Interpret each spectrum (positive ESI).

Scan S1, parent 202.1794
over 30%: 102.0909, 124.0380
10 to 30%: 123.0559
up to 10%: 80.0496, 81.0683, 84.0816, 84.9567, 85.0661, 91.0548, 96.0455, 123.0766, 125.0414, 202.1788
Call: Best ion formula, uncertain: C11H24NO2+. A better scan would help confirm this. Much of the strong signal is not assigned to this ion. Retention 0.3 min.

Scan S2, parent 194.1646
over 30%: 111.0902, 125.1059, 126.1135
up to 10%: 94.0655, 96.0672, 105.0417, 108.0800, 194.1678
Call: Best ion formula, uncertain: C11H20N3+. This spectrum alone may not be enough to confirm it. Retention 1.4 min.
Peak assignments: m/z 125.1059 C7H13N2+ (C4H7N lost); m/z 111.0902 C6H11N2+ (C5H9N lost); m/z 108.0800 C7H10N+ (C4H10N2 lost); m/z 94.0655 C6H8N+ (C5H12N2 lost)

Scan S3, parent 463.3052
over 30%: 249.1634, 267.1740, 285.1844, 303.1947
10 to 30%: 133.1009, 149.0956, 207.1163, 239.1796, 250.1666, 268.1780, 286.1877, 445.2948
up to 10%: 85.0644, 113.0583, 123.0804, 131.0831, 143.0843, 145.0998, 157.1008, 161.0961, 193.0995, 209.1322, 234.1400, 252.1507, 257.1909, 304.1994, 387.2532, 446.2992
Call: Ion C27H43O6+, likely [M+H]+ of C27H42O6; structure open. Retention 3.1 min.
Peak assignments: m/z 303.1947 C19H27O3+ (C8H16O3 lost); m/z 285.1844 C19H25O2+ (C8H18O4 lost); m/z 249.1634 C19H21+; m/z 209.1322 C16H17+; m/z 207.1163 C16H15+; m/z 193.0995 C15H13+; m/z 161.0961 C11H13O+; m/z 157.1008 C12H13+; m/z 149.0956 C10H13O+; m/z 145.0998 C11H13+; m/z 143.0843 C11H11+; m/z 133.1009 C10H13+; m/z 123.0804 C8H11O+; m/z 113.0583 C6H9O2+; m/z 85.0644 C5H9O+

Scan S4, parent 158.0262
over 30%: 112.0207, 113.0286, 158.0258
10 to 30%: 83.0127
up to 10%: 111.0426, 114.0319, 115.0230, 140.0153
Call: Likely Cc1ncsc1CC(=O)O (C6H7NO2S, [M+H]+). Retention 0.6 min.
Chance of each structure for C6H7NO2S [M+H]+: 74% Cc1ncsc1CC(=O)O; 26% not listed
Peak assignments: m/z 158.0258 C6H8NO2S+ precursor; m/z 140.0153 C6H6NOS+ (H2O lost); m/z 112.0207 C5H6NS+ (CH2O2 lost); m/z 111.0426 C6H7O2+ (HNS lost); m/z 83.0127 C4H3O2+ (C2H5NS lost)

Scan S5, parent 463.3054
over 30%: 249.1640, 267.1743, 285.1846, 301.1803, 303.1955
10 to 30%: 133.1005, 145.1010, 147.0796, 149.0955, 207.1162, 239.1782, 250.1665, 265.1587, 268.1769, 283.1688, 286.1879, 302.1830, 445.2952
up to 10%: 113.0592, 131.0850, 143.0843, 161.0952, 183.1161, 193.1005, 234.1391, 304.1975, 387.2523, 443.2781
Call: Ion C27H43O6+, likely [M+H]+ of C27H42O6; structure open. Retention 3.4 min.

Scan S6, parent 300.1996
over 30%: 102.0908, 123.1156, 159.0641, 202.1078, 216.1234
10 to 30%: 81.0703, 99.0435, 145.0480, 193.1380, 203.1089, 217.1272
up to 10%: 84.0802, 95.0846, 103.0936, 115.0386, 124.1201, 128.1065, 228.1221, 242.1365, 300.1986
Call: Reads as magnesium adduct ion (MgC12H31NO4Na+). Retention 2.6 min.

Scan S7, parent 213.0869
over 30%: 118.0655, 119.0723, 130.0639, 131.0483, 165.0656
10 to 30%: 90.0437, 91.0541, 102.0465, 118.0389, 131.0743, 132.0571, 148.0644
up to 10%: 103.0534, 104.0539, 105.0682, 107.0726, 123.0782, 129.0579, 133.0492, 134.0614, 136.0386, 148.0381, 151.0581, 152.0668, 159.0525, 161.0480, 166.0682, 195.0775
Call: Likely NC(CO)C(O)c1ccc([N+](=O)[O-])cc1 (C9H12N2O4, [M+H]+). Retention 0.5 min.
Chance of each structure for C9H12N2O4 [M+H]+: 76% NC(CO)C(O)c1ccc([N+](=O)[O-])cc1; 24% not listed
Peak assignments: m/z 165.0656 C8H9N2O2+ (CH4O2 lost); m/z 148.0381 C8H6NO2+ (CH7NO2 lost); m/z 136.0386 C7H6NO2+ (C2H7NO2 lost); m/z 133.0492 C5H9O4+ (C4H4N2 lost); m/z 119.0723 C8H9N+•; m/z 118.0655 C8H8N+ (CH5NO4 lost); m/z 103.0534 C8H7+ (CH6N2O4 lost); m/z 102.0465 C8H6+•; m/z 91.0541 C7H7+ benzyl/tropylium

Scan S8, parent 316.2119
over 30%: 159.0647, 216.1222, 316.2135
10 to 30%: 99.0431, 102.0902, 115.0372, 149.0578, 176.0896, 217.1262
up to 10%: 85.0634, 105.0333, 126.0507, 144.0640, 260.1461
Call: [M+H]+ of C16H29NO5; best candidate, uncertain: COC(=O)CCC(=O)OCCN1C(C)(C)CC(O)CC1(C)C. A better scan would help confirm this. Retention 1.5 min.
Chance of each structure for C16H29NO5 [M+H]+: 67% COC(=O)CCC(=O)OCCN1C(C)(C)CC(O)CC1(C)C; 3% C=C(CC(=O)OC)OOCCN1C(C)(C)CC(O)CC1(C)C; 30% not listed
Peak assignments: m/z 316.2135 C16H30NO5+ precursor; m/z 216.1222 C10H18NO4+ (C6H12O lost); m/z 159.0647 C7H11O4+ (C9H19NO lost); m/z 144.0640 C6H10NO3+ (C10H20O2 lost); m/z 105.0333 C7H5O+; m/z 102.0902 C5H12NO+; m/z 99.0431 C5H7O2+; m/z 85.0634 C5H9O+

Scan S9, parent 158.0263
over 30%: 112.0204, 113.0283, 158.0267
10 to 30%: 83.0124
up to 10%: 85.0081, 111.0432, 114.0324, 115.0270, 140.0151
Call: Likely Cc1ncsc1CC(=O)O (C6H7NO2S, [M+H]+). Retention 0.5 min.
Chance of each structure for C6H7NO2S [M+H]+: 74% Cc1ncsc1CC(=O)O; 26% not listed
Peak assignments: m/z 158.0267 C6H8NO2S+ precursor; m/z 140.0151 C6H6NOS+ (H2O lost); m/z 112.0204 C5H6NS+ (CH2O2 lost); m/z 111.0432 C6H7O2+ (HNS lost); m/z 83.0124 C4H3O2+ (C2H5NS lost)

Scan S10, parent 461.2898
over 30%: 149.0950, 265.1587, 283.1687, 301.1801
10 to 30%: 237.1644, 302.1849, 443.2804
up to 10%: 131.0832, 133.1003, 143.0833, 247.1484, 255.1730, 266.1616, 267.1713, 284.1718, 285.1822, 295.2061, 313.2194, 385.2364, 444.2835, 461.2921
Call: Best ion formula, uncertain: C27H41O6+. A better scan would help confirm this. Retention 3.4 min.

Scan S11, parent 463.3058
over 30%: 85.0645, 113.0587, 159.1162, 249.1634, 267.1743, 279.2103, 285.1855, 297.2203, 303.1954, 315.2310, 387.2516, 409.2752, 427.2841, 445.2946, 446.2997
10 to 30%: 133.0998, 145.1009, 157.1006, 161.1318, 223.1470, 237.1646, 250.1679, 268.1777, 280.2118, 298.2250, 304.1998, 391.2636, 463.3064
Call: Ion C27H43O6+, likely [M+H]+ of C27H42O6; structure open. Retention 3.1 min.
Peak assignments: m/z 463.3064 C27H43O6+ precursor; m/z 387.2516 C24H35O4+ (C3H8O2 lost); m/z 315.2310 C21H31O2+ (C6H12O4 lost); m/z 297.2203 C21H29O+ (C6H14O5 lost); m/z 249.1634 C19H21+; m/z 223.1470 C17H19+; m/z 161.1318 C12H17+; m/z 159.1162 C12H15+; m/z 157.1006 C12H13+; m/z 145.1009 C11H13+; m/z 133.0998 C10H13+; m/z 113.0587 C6H9O2+; m/z 85.0645 C5H9O+

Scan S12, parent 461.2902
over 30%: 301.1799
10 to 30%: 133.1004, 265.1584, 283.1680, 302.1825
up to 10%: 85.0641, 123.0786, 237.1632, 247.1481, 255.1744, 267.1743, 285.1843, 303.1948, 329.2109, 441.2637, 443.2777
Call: The ion is C27H41O6+. Retention 3.5 min.

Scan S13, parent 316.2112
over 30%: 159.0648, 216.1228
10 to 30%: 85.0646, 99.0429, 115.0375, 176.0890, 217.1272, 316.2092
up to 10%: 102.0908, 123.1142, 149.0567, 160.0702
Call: [M+H]+ of C16H29NO5; best candidate, uncertain: COC(=O)CCC(=O)OCCN1C(C)(C)CC(O)CC1(C)C. A better scan would help confirm this. Retention 1.5 min.
Chance of each structure for C16H29NO5 [M+H]+: 66% COC(=O)CCC(=O)OCCN1C(C)(C)CC(O)CC1(C)C; 3% C=C(CC(=O)OC)OOCCN1C(C)(C)CC(O)CC1(C)C; 31% not listed
Peak assignments: m/z 316.2092 C16H30NO5+ precursor; m/z 216.1228 C10H18NO4+ (C6H12O lost); m/z 159.0648 C7H11O4+ (C9H19NO lost); m/z 115.0375 C5H7O3+; m/z 102.0908 C5H12NO+; m/z 99.0429 C5H7O2+; m/z 85.0646 C5H9O+

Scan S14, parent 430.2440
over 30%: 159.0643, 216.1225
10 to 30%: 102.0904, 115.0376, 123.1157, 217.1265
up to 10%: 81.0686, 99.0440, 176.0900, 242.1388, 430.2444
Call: Likely COC(=O)CCC(=O)OCCN1C(C)(C)CC(OC(=O)CCC(=O)OC)CC1(C)C (C21H35NO8, [M+H]+). Class: Carboxylic acids and derivatives. Retention 3.0 min.
Chance of each structure for C21H35NO8 [M+H]+: 78% COC(=O)CCC(=O)OCCN1C(C)(C)CC(OC(=O)CCC(=O)OC)CC1(C)C; 22% not listed
Peak assignments: m/z 430.2444 C21H36NO8+ precursor; m/z 216.1225 C10H18NO4+; m/z 176.0900 C7H14NO4+; m/z 159.0643 C7H11O4+; m/z 123.1157 C9H15+; m/z 115.0376 C5H7O3+; m/z 102.0904 C5H12NO+; m/z 99.0440 C5H7O2+; m/z 81.0686 C6H9+

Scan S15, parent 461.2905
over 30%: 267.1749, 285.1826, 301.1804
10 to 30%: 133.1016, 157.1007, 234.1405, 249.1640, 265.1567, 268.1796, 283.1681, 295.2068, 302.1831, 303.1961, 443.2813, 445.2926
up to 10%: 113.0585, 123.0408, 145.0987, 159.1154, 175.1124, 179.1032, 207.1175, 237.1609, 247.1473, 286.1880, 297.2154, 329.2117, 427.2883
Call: Best ion formula, uncertain: C27H41O6+. Retention 3.6 min.

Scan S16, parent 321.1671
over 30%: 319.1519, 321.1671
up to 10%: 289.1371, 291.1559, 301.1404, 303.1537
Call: Best ion formula, uncertain: C16H26NaO5+. Retention 2.8 min.

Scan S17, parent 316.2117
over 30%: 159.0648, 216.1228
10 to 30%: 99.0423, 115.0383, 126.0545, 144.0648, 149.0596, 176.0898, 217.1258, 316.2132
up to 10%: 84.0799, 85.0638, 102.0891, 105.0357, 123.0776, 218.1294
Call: [M+H]+ of C16H29NO5; best candidate, uncertain: COC(=O)CCC(=O)OCCN1C(C)(C)CC(O)CC1(C)C. Retention 1.6 min.
Chance of each structure for C16H29NO5 [M+H]+: 53% COC(=O)CCC(=O)OCCN1C(C)(C)CC(O)CC1(C)C; 6% C=C(CC(=O)OC)OOCCN1C(C)(C)CC(O)CC1(C)C; 3% COC(=O)CCC(=O)OCCN1C(C)(C)CCC(O)C1(C)C; 38% not listed
Peak assignments: m/z 316.2132 C16H30NO5+ precursor; m/z 216.1228 C10H18NO4+ (C6H12O lost); m/z 159.0648 C7H11O4+ (C9H19NO lost); m/z 149.0596 C9H9O2+ (C7H21NO3 lost); m/z 144.0648 C6H10NO3+ (C10H20O2 lost); m/z 126.0545 C6H8NO2+ (C10H22O3 lost); m/z 115.0383 C5H7O3+; m/z 85.0638 C5H9O+; m/z 84.0799 C5H10N+

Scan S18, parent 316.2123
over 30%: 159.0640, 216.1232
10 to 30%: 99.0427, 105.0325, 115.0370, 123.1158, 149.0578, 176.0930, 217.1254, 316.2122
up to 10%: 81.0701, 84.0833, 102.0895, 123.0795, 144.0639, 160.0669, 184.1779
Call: The ion is C16H30NO5+. A better scan would help confirm this. Retention 1.4 min.

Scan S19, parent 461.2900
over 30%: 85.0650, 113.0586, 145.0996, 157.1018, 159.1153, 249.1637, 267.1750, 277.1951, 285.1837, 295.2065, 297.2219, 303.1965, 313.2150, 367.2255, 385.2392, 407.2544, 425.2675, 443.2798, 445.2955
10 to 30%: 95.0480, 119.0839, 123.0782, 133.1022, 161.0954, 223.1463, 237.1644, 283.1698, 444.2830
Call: Best ion formula, uncertain: C27H41O6+. A better scan would help confirm this. Retention 3.3 min.

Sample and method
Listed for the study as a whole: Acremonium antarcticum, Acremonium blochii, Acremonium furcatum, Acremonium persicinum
Instrument: impact HD
Preparation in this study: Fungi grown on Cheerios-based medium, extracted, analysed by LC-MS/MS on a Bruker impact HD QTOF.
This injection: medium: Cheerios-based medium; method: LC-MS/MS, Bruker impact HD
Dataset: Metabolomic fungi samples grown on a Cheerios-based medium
